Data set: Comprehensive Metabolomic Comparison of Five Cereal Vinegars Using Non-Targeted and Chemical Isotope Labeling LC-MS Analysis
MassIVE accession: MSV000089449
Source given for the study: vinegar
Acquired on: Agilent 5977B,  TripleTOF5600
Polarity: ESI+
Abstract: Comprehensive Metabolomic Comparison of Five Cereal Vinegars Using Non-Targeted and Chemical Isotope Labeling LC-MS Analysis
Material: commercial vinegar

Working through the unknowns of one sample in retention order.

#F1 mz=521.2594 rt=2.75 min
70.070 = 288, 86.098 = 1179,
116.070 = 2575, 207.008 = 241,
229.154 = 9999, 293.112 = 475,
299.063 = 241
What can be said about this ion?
C25H37N4O8+; most likely C25H36N4O8 as [M+H]+. No structure assigned. (p = 0.90)

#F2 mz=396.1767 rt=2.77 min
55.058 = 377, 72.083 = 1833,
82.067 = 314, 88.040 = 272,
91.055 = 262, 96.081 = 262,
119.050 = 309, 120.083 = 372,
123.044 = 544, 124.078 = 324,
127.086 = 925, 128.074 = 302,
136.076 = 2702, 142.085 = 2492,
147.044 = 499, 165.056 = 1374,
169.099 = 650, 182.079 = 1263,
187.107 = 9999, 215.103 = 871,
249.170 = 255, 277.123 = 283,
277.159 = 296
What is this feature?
The ion is C18H26N3O7+. This scan alone may not settle the call.

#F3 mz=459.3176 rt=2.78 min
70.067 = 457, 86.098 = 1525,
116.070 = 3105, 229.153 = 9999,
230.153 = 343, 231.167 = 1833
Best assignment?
Best ion formula, uncertain: C22H43N4O6+. This spectrum alone may not be enough to confirm it.

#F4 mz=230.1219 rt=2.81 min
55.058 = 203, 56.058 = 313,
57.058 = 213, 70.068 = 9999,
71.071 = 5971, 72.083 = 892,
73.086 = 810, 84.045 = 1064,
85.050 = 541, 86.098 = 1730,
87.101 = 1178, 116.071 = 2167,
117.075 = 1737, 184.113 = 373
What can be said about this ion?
Best ion formula, uncertain: C10H17N2O4+. What was isolated is the M+1 isotope of that ion.

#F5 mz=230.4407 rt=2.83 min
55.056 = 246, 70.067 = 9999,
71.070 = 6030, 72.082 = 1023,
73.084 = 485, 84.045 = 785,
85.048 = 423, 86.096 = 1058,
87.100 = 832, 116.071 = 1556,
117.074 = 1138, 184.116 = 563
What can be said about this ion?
No annotation.

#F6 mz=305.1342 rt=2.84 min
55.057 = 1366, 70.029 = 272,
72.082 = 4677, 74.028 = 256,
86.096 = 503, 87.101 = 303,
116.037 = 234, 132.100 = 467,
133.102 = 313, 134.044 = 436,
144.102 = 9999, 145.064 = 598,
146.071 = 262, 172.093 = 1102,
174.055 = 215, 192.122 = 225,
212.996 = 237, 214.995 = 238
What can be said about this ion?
C12H21N2O7+; most likely C12H20N2O7 as [M+H]+. No structure assigned. (p = 0.83)

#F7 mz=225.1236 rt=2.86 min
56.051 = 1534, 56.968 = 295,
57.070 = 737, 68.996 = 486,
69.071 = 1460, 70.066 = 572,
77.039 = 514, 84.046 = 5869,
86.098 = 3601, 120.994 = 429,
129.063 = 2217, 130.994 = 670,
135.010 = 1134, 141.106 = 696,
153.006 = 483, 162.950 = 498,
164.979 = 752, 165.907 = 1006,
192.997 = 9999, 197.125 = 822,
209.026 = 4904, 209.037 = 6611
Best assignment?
Best ion formula, uncertain: C11H17N2O3+. This scan alone may not settle the call. Some main peaks are unassigned, so the spectrum may be mixed.

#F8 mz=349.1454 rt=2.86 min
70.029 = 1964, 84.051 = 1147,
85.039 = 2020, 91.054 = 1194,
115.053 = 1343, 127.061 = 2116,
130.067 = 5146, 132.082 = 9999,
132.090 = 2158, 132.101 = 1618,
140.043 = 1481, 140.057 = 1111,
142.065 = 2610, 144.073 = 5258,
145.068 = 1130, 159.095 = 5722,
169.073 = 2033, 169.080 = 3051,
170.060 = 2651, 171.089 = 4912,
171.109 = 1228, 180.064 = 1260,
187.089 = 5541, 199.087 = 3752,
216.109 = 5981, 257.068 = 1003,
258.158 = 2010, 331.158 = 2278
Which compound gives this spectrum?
Fragments with one fitting formula: 142.065 C10H8N+, 91.054 C7H7+, 70.029 C3H4NO+.

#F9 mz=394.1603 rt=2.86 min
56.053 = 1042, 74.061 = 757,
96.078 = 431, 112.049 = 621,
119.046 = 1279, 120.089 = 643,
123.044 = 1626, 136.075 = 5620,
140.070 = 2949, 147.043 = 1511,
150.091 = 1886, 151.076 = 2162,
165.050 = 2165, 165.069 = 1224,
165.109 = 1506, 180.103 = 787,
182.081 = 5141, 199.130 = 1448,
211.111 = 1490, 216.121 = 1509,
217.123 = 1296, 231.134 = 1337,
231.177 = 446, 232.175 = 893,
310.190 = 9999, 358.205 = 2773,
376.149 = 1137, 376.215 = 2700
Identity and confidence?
Losses from the precursor: H2O to 376.149. C18H24N3O7+; most likely C18H23N3O7 as [M+H]+. No structure assigned.

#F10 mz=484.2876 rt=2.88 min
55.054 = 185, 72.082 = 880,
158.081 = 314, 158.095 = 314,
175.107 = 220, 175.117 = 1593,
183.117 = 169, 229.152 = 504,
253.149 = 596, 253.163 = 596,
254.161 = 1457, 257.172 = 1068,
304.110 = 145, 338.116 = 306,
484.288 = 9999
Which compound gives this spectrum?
Fragments with one fitting formula: 72.082 C4H10N+, 55.054 C4H7+.

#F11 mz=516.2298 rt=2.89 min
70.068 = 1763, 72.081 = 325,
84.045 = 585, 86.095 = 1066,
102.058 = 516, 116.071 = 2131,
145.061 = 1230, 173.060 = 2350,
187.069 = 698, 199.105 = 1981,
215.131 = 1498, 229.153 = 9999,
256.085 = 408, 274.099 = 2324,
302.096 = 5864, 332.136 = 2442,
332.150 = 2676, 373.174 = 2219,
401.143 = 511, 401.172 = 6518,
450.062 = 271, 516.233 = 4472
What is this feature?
Fragments with one fitting formula: 145.061 C5H9N2O3+, 116.071 C5H10NO2+, 84.045 C4H6NO+.

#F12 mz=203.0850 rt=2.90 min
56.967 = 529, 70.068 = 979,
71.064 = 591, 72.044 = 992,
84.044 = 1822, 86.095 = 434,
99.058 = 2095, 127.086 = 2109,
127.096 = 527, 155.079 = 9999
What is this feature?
Best ion formula, uncertain: C8H15N2O2S+. This spectrum alone may not be enough to confirm it. Some main peaks are unassigned, so the spectrum may be mixed.

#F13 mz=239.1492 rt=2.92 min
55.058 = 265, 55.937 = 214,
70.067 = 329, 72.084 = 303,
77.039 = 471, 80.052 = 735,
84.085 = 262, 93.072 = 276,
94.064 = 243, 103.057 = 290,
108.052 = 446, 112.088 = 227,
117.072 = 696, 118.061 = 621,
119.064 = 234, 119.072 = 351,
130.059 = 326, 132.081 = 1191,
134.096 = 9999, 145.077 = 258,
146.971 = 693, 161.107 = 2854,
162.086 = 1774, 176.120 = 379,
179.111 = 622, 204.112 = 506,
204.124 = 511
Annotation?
Fragments with one fitting formula: 161.107 C10H13N2+, 134.096 C9H12N+, 132.081 C9H10N+.

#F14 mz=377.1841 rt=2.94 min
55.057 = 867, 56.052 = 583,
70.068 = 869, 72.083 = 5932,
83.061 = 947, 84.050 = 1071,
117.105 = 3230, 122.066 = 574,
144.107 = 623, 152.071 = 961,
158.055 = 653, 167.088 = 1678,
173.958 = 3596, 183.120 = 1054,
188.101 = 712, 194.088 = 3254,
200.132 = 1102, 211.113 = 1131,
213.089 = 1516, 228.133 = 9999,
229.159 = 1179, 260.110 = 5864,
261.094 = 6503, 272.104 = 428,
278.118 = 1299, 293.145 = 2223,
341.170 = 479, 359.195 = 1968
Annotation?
Fragments with one fitting formula: 152.071 C8H10NO2+, 83.061 C4H7N2+.

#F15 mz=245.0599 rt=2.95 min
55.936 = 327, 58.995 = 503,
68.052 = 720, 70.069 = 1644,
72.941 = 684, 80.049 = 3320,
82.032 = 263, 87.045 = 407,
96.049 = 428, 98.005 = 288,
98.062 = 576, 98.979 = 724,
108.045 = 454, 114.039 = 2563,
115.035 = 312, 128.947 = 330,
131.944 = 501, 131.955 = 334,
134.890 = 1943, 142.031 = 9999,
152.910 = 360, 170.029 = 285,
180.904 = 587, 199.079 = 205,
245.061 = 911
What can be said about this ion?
Best ion formula, uncertain: C9H13N2O4S+. This scan alone may not settle the call.

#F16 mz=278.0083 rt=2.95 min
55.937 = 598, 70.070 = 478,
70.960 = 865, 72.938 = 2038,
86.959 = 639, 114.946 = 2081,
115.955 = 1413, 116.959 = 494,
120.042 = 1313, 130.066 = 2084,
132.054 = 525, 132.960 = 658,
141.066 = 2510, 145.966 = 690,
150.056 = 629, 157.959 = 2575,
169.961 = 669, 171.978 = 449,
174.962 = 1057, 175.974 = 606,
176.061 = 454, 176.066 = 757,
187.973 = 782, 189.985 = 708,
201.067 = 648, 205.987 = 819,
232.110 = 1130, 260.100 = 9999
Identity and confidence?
Losses from the precursor: C6H10O5 to 115.955.

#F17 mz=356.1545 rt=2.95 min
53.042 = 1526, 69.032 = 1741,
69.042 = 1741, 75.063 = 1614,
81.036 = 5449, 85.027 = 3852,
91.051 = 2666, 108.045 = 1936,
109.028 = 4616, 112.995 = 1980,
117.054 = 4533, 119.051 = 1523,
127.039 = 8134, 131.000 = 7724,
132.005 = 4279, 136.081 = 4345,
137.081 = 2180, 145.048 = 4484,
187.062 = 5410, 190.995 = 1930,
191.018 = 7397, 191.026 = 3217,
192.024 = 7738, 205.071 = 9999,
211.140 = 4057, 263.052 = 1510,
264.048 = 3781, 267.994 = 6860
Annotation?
Best ion formula, uncertain: C13H26NO10+.

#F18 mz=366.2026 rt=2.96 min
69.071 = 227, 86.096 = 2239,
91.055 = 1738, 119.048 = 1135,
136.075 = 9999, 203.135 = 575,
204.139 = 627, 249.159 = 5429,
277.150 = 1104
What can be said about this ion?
[M+H]+ of C18H27N3O5; a weak lead is Tyr-Leu-Ala, CC(C)CC(NC(=O)C(N)Cc1ccc(O)cc1)C(=O)NC(C)C(=O)O or something close to it. (p = 0.52).
Possible structures for C18H27N3O5 [M+H]+ (probability): Tyr-Leu-Ala, CC(C)CC(NC(=O)C(N)Cc1ccc(O)cc1)C(=O)NC(C)C(=O)O, p=0.08 | Tyr-Ile-Ala, CCC(C)C(NC(=O)C(N)Cc1ccc(O)cc1)C(=O)NC(C)C(=O)O, p=0.03 | not listed, p=0.89

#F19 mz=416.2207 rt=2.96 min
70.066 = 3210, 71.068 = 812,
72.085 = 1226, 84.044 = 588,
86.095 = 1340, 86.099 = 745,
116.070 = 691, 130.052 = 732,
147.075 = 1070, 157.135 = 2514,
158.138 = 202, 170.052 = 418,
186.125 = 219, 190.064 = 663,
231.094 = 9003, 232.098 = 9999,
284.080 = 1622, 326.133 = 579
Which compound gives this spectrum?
Best ion formula, uncertain: C18H31N4O7+. What was isolated is the M+1 isotope of that ion.
